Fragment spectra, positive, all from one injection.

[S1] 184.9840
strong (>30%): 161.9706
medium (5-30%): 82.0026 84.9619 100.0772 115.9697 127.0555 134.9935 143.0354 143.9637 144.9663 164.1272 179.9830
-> Not annotated. Eluted at 467 s.

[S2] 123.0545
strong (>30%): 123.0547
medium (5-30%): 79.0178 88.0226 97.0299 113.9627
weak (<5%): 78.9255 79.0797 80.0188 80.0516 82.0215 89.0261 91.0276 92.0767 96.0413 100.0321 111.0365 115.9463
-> Tentative composition C6H7N2O+. A better scan would help confirm this. Eluted at 510 s.

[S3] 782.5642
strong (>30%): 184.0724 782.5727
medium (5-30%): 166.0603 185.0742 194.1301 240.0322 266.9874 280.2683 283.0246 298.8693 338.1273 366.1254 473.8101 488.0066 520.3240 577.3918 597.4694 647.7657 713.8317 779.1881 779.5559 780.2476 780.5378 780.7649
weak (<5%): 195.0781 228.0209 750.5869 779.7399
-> Likely formula C44H80NO8P ([M+H]+, ion C44H81NO8P+). Likely class: Glycerophospholipids. (p = 0.77). Eluted at 522 s.
Peak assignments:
184.0724 C5H15NO4P+
577.3918 C30H58O8P+
782.5727 C44H81NO8P+ precursor

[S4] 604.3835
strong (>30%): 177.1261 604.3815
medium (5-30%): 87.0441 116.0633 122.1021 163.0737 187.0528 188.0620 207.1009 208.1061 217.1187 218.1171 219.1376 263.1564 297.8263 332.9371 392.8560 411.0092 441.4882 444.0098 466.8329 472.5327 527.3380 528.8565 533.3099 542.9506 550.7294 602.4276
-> [M+NH4]+ of C34H50O8; best candidate, uncertain: Cc1cc(CCC(=O)OCCOCCOCCOC(=O)CCc2cc(C)c(O)c(C(C)(C)C)c2)cc(C(C)(C)C)c1O. Likely class: Benzene and substituted derivatives. (p = 0.54). Eluted at 537 s.
Ranked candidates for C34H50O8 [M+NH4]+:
Cc1cc(CCC(=O)OCCOCCOCCOC(=O)CCc2cc(C)c(O)c(C(C)(C)C)c2)cc(C(C)(C)C)c1O: 54%
other: 46%
Peak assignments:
87.0441 C4H7O2+
163.0737 C10H11O2+
177.1261 C12H17O+
207.1009 C12H15O3+
218.1171 C13H16NO2+
219.1376 C14H19O2+
527.3380 C32H47O6+ (loss of C2H7NO2)
533.3099 C30H45O8+ (loss of C4H9N)
604.3815 C34H54NO8+ precursor

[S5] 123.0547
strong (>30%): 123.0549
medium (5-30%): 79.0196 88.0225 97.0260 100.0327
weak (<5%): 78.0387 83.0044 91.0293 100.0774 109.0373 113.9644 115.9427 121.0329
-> Tentative composition C6H7N2O+. A better scan would help confirm this. Eluted at 547 s.

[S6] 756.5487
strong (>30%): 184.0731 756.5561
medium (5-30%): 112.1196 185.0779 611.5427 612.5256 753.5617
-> Likely the lipid PC 34:3 (C42H78NO8P, [M+H]+). (p = 0.74). Eluted at 561 s.
Peak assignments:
184.0731 C5H15NO4P+
611.5427 C41H71O3+
756.5561 C42H79NO8P+ precursor

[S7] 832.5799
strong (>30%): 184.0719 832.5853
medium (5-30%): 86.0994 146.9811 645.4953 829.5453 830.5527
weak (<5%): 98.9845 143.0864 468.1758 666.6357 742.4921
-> Likely formula C48H82NO8P ([M+H]+, ion C48H83NO8P+). Likely class: Glycerophospholipids. (p = 0.86). Eluted at 569 s.
Peak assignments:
98.9845 H4O4P+
143.0864 C11H11+
184.0719 C5H15NO4P+
468.1758 C22H31NO8P+
832.5853 C48H83NO8P+ precursor

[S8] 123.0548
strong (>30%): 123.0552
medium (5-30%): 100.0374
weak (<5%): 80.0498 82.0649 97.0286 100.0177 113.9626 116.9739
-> Tentative composition C6H7N2O+. A better scan would help confirm this. Eluted at 588 s.

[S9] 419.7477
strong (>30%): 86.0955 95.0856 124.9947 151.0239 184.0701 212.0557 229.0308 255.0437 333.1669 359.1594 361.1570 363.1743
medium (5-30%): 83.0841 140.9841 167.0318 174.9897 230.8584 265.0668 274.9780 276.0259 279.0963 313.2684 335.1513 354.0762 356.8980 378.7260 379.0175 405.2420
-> Not annotated. Eluted at 594 s.

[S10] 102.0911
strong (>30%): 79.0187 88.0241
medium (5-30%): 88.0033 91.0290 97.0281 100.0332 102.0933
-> Tentative composition C5H12NO+. Eluted at 605 s.

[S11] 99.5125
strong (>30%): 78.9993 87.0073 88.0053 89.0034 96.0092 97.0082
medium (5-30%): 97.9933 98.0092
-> No annotation. Eluted at 609 s.

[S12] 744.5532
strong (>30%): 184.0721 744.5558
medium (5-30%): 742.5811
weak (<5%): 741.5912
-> Tentative composition C41H79NO8P+. Likely class: Glycerophospholipids. (p = 0.85). Eluted at 642 s.
Peak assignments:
184.0721 C5H15NO4P+
744.5558 C41H79NO8P+ precursor

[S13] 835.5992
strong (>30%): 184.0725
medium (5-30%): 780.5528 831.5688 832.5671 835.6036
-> Tentatively the lipid PC 40:6 (C48H84NO8P, [M+H]+). The selected precursor is its M+1 isotope peak. (p = 0.63). Eluted at 678 s.

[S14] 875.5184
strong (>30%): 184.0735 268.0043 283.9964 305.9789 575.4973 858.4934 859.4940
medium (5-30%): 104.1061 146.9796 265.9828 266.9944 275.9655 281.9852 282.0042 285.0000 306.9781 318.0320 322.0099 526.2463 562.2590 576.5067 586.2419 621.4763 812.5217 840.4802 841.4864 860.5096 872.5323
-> Losses from the precursor: NH3 to 858.4934, H2O + NH3 to 840.4802. Eluted at 679 s.

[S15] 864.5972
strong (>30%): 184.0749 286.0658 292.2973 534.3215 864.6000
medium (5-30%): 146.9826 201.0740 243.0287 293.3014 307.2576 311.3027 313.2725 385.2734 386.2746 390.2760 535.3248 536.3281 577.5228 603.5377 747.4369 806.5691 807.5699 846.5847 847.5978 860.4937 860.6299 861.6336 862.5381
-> Tentative composition C45H87NO12P+. (p = 0.53). Eluted at 714 s.
Peak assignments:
146.9826 C4H4O4P+
201.0740 C9H13O5+
292.2973 C20H38N+
313.2725 C19H37O3+
577.5228 C37H69O4+
603.5377 C39H71O4+
807.5699 C43H84O11P+ (loss of C2H3NO)
846.5847 C45H85NO11P+ (loss of H2O)
864.6000 C45H87NO12P+ precursor

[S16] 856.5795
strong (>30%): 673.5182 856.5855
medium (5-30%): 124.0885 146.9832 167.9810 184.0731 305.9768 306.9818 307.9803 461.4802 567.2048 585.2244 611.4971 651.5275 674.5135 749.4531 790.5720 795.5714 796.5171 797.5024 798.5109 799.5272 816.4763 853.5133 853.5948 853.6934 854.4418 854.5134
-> Tentatively the lipid PC 40:6 (C48H84NO8P, [M+Na]+). A better scan would help confirm this. (p = 0.51). Eluted at 754 s.
Peak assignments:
167.9810 C4H4NNaO3P+
796.5171 C45H76NNaO7P+ (loss of C3H8O)
797.5024 C45H75NaO8P+ (loss of C3H9N)
798.5109 C44H74NNaO8P+ (loss of C4H10)
799.5272 C45H77NaO8P+ (loss of C3H7N)
856.5855 C48H84NNaO8P+ precursor

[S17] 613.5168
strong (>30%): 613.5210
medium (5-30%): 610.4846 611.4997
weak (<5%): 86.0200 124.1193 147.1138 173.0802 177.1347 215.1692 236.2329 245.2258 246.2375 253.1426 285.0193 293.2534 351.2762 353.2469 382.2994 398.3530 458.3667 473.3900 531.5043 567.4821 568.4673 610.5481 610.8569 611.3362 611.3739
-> Tentative composition C38H70NaO4+. This ion alone may not settle the call. Eluted at 787 s.

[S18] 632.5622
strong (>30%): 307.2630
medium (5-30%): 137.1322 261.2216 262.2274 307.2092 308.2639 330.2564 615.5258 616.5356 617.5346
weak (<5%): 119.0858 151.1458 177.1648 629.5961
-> Likely formula C40H70O4 ([M+NH4]+, ion C40H74NO4+). (p = 0.70). Eluted at 821 s.
Peak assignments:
119.0858 C9H11+
137.1322 C10H17+
177.1648 C13H21+
261.2216 C18H29O+
307.2630 C20H35O2+
616.5356 C39H70NO4+ (loss of CH4)

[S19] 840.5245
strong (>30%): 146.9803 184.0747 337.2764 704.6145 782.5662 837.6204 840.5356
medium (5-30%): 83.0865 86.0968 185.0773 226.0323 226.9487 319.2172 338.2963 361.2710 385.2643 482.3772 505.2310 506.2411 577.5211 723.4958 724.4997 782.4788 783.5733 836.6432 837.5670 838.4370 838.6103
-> No annotation. Eluted at 822 s.

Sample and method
MS platform: maXis
This injection: run type: blank
Dataset: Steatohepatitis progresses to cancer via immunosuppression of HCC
Keywords: HCC, NAFLD, NASH
Repository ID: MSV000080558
